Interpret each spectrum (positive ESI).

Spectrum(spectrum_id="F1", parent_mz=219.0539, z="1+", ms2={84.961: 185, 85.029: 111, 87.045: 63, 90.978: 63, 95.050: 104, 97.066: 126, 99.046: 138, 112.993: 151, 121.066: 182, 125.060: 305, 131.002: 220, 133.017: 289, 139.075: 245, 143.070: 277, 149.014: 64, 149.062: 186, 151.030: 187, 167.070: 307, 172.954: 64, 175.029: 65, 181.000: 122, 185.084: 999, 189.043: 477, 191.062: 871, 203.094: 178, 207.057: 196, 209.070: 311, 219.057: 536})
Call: Likely iron adduct ion: FeC5H15N4O2+. A better scan would help confirm this. Confidence 0.87. Observed at 0.7 min.

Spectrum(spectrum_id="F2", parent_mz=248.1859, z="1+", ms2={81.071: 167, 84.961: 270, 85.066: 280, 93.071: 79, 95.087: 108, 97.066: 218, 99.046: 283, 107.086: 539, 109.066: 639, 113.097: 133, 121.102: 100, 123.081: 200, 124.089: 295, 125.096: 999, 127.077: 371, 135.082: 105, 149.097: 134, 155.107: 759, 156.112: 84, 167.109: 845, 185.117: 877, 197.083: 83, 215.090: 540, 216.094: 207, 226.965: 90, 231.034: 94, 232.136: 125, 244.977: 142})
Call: Tentative composition C12H26NO4+. A better scan would help confirm this. Observed at 0.7 min.

Spectrum(spectrum_id="F3", parent_mz=289.1303, z="1+", ms2={85.029: 18, 86.098: 35, 95.051: 34, 111.044: (82, "C6H7O2+ loss of C8H10N4O"), 123.044: (224, "C7H7O2+ loss of C7H10N4O"), 127.040: 35, 127.077: 36, 135.044: (196, "C8H7O2+ loss of C6H10N4O"), 139.039: (361, "C7H7O3+ loss of C7H10N4"), 147.046: 40, 151.041: 64, 159.079: 18, 163.041: 51, 165.057: 43, 171.104: 36, 174.105: 21, 176.118: (132, "C10H14N3+ loss of C4H3NO3"), 198.090: 46, 212.070: (110, "C13H10NO2+ loss of CH7N3O"), 213.076: 29, 230.059: 38, 230.081: (586, "C13H12NO3+ loss of CH5N3"), 231.084: 93, 244.112: 18, 257.111: 220, 258.117: 25, 271.119: (92, "C14H15N4O2+ loss of H2O"), 289.129: (999, "precursor")})
Call: C14H17N4O3+; most likely C14H16N4O3 as [M+H]+. No structure assigned. Confidence 0.77. Observed at 0.7 min.

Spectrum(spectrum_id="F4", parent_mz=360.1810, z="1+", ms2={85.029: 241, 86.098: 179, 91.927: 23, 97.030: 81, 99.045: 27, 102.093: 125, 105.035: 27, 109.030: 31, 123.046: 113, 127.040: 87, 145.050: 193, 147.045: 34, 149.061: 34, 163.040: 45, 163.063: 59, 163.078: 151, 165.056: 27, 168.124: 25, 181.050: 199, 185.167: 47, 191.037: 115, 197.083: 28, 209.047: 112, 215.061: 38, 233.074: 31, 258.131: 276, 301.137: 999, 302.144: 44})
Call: Tentative composition C20H26NO5+. A better scan would help confirm this. Much of the strong signal is not assigned to this ion. Observed at 0.7 min.

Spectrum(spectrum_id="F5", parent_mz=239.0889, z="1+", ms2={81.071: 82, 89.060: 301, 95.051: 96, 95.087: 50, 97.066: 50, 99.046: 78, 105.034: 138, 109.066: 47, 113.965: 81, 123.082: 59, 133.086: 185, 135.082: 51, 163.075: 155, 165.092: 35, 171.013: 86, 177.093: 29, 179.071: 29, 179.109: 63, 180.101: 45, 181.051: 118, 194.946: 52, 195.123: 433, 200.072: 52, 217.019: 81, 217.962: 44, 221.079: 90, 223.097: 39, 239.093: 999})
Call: Precursor loses H2O to 221.079. Small ions: 133.086 C6H13O3+, 89.060 C4H9O2+. Observed at 0.7 min.

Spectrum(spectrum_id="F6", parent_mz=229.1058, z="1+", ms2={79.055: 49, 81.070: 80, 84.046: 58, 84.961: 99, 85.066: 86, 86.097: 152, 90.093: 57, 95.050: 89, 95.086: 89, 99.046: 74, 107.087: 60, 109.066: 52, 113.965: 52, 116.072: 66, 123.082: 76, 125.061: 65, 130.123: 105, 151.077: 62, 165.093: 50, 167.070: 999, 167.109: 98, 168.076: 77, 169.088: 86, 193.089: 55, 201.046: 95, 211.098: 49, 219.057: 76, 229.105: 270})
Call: Small ions: 95.086 C7H11+, 95.050 C6H7O+, 86.097 C5H12N+, 81.070 C6H9+. Observed at 0.7 min.

Spectrum(spectrum_id="F7", parent_mz=408.1870, z="1+", ms2={85.030: 24, 97.030: 11, 145.050: 10, 149.061: 14, 167.070: (999, "C9H11O3+"), 168.074: 138, 181.088: 20, 193.089: 68, 211.096: (142, "C11H15O4+ loss of C6H15NO6"), 212.101: 17, 229.108: (95, "C11H17O5+ loss of C6H13NO5"), 230.113: 11, 239.153: 95, 277.309: 13, 284.211: 70, 367.888: 14})
Call: [M+NH4]+ of C17H26O10; a weak lead is COc1cc(CC(O)CO)cc(OC)c1OC1OC(CO)C(O)C(O)C1O or something close to it. Confidence 0.53. Observed at 0.7 min.
Structure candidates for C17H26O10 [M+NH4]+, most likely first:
COc1cc(CC(O)CO)cc(OC)c1OC1OC(CO)C(O)C(O)C1O (53%)
Todatriol glucoside, COc1cc(CC(O)COC2OC(CO)C(O)C(O)C2O)cc(O)c1OC (10%)
COc1cc(CC(O)COC2OC(CO)C(O)C(O)C2O)cc(OC)c1O (6%)
something else (31%)

Spectrum(spectrum_id="F8", parent_mz=153.0911, z="1+", ms2={79.055: (110, "C6H7+ loss of C3H6O2"), 81.034: (122, "C5H5O+ loss of C4H8O"), 81.070: (230, "C6H9+ loss of C3H4O2"), 83.050: (84, "C5H7O+ loss of C4H6O"), 85.029: (115, "C4H5O2+ loss of C5H8"), 90.948: 194, 91.055: (99, "C7H7+ loss of C2H6O2"), 93.071: 157, 95.050: (999, "C6H7O+ loss of C3H6O"), 95.086: (161, "C7H11+ loss of C2H2O2"), 97.065: (210, "C6H9O+ loss of C3H4O"), 99.044: (156, "C5H7O2+ loss of C4H6"), 105.039: 67, 107.049: (79, "C7H7O+ loss of C2H6O"), 107.086: (124, "C8H11+ loss of CH2O2"), 109.065: (337, "C7H9O+ loss of C2H4O"), 109.101: (113, "C8H13+ loss of CO2"), 111.044: (428, "C6H7O2+ loss of C3H6"), 111.081: (402, "C7H11O+ loss of C2H2O"), 113.964: 914, 125.060: (214, "C7H9O2+ loss of C2H4"), 130.982: 165, 131.974: 436, 135.080: 107, 137.023: 225, 137.060: (92, "C8H9O2+ loss of CH4"), 137.098: 67, 153.091: (218, "precursor")})
Call: C9H13O2+; most likely C9H12O2 as [M+H]+. No structure assigned. Confidence 0.70. Observed at 0.7 min.

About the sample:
Listed for the study as a whole: Homo sapiens, environmental samples
MS platform: Orbitrap (Q-Exactive)
Preparation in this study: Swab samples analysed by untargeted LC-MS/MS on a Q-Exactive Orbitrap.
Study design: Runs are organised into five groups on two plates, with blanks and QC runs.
Material: swab
MassIVE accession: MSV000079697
